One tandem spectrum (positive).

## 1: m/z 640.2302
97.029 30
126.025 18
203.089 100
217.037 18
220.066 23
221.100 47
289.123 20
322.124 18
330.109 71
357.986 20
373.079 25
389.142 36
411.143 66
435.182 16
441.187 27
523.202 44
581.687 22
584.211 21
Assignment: No confident formula. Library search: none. Elutes at 0.7 min.

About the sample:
Sample origin: Homo sapiens
Instrument: maXis
Study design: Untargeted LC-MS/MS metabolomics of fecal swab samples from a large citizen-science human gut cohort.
Material: feces
Clinical group: unhealthy (not otherwise specified)
Extract: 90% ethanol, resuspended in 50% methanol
Data set: AmericanGut3K dataset
Accession: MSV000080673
